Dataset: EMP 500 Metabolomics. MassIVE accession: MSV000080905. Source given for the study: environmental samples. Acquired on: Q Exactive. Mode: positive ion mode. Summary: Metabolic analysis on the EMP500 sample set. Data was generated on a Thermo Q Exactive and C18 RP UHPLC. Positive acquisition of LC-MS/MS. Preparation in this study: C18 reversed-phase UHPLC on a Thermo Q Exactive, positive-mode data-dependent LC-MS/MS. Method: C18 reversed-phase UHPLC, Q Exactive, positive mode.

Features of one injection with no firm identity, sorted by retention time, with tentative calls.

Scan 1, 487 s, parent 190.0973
- 66.0346/7 = C4H4N+
- 73.0291/8
- 80.9480/3
- 84.0444/15 = C4H6NO+
- 87.9771/41
- 104.0083/58
- 107.0604/39 = C6H7N2+ (loss of C4H5NO)
- 108.9045/9
- 121.9662/4
- 125.0709/36 = C6H9N2O+ (loss of C4H3N)
- 132.1026/7
- 148.0869/18 = C8H10N3+ (loss of C2H2O)
- 149.0711/9 = C8H9N2O+ (loss of C2H3N)
- 149.0829/8 = C9H11NO+•
- 172.0877/9 = C10H10N3+ (loss of H2O)
- 173.0834/8
- 173.1078/6
- 190.0962/100 = C10H12N3O+ precursor
ID: Tentative composition C10H12N3O+. Estimated probability 0.66.
Possible structures for C10H11N3O [M+H]+ (probability): 11% Cc1cc(C)n2c(=O)cc(C)nc2n1 (in silico); 89% none of these

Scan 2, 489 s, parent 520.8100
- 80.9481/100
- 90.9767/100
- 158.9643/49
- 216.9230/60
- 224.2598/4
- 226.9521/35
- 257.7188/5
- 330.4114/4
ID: Reads as inorganic or metal-containing ion. Estimated probability 0.80.

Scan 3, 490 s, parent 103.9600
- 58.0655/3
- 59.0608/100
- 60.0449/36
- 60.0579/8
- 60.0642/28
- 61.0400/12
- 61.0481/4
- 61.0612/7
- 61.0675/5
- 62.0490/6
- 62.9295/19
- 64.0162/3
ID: Unknown.

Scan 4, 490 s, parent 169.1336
- 59.0608/87 = C2H7N2+
- 68.0498/25 = C4H6N+
- 69.0703/28 = C5H9+
- 70.0656/18 = C4H8N+ (loss of C5H9NO)
- 83.0607/23 = C4H7N2+ (loss of C5H10O)
- 84.0559/27
- 85.0760/21 = C4H9N2+ (loss of C5H8O)
- 86.0967/25 = C5H12N+ (loss of C4H5NO)
- 109.0762/83 = C6H9N2+ (loss of C3H8O)
- 110.0965/78 = C7H12N+ (loss of C2H5NO)
- 111.0920/44 = C6H11N2+ (loss of C3H6O)
- 126.0664/18
- 126.1027/79
- 127.0867/35 = C6H11N2O+ (loss of C3H6)
- 127.0977/19
- 127.1230/78 = C7H15N2+ (loss of C2H2O)
- 150.0665/48
- 169.1334/100 = C9H17N2O+ precursor
ID: Likely formula C9H16N2O ([M+H]+, ion C9H17N2O+). Estimated probability 0.82.

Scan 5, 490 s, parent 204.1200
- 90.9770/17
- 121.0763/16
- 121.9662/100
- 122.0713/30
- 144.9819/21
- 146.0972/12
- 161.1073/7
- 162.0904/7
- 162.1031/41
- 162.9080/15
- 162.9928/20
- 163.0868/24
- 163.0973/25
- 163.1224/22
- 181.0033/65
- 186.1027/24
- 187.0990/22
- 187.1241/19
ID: No annotation.

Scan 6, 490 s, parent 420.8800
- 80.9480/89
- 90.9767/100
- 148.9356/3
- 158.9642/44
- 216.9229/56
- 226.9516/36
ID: Reads as inorganic or metal-containing ion. Estimated probability 0.80.

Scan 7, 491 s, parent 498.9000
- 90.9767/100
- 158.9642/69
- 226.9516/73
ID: Reads as salt cluster ion (C7H3O10F6Na6+). Estimated probability 0.96.

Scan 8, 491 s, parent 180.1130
- 56.0500/13 = C3H6N+
- 59.0608/14 = C2H7N2+
- 97.0761/20 = C5H9N2+ (loss of C4H5NO)
- 98.0966/8 = C6H12N+ (loss of C3H2N2O)
- 109.0761/10 = C6H9N2+ (loss of C3H5NO)
- 121.0761/18 = C7H9N2+ (loss of C2H5NO)
- 122.0965/10 = C8H12N+ (loss of CH2N2O)
- 124.0869/8 = C6H10N3+ (loss of C3H4O)
- 137.1069/10 = C8H13N2+ (loss of HNCO)
- 138.1024/52 = C7H12N3+ (loss of C2H2O)
- 138.9928/28
- 139.0861/15 = C7H11N2O+ (loss of C2H3N)
- 139.0972/15
- 139.1229/17
- 140.9909/44
- 162.1022/17 = C9H12N3+ (loss of H2O)
- 163.0859/11 = C9H11N2O+ (loss of NH3)
- 180.1126/100 = C9H14N3O+ precursor
ID: Likely formula C9H13N3O ([M+H]+, ion C9H14N3O+). Estimated probability 0.77.

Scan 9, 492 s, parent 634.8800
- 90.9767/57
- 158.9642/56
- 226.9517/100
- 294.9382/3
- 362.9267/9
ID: Reads as inorganic or metal-containing ion. Estimated probability 0.80.

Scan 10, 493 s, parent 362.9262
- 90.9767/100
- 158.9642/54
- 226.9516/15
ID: Reads as salt cluster ion (C5H5O10Na6+). Estimated probability 0.94.

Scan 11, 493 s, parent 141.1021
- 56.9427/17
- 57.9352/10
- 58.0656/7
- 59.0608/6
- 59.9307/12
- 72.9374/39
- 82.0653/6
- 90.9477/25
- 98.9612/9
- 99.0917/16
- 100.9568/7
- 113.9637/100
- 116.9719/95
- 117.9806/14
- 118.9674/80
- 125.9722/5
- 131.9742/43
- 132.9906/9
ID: Tentative composition C7H13N2O+. Some main peaks are unassigned, so the spectrum may be mixed.

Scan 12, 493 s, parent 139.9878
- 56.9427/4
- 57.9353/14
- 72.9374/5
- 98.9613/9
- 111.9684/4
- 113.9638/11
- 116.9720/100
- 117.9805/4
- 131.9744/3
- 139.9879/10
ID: Reads as inorganic or metal-containing ion. Estimated probability 0.80.

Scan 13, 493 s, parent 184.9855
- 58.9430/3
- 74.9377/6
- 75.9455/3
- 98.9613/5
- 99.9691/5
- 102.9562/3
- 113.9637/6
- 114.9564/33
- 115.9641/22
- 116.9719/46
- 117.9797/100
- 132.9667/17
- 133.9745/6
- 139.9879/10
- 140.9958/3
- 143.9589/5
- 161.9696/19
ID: Reads as inorganic or metal-containing ion. Estimated probability 0.80.

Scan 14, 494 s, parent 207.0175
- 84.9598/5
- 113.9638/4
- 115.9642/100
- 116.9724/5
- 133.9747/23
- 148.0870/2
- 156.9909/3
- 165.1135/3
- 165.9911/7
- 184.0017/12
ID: Reads as inorganic or metal-containing ion. This scan alone may not settle the call. Estimated probability 0.78.

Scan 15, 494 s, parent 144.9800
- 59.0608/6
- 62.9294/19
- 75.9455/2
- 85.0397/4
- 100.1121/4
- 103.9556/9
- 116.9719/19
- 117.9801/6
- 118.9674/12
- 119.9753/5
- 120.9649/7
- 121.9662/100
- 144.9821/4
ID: Reads as inorganic or metal-containing ion. Estimated probability 0.80.
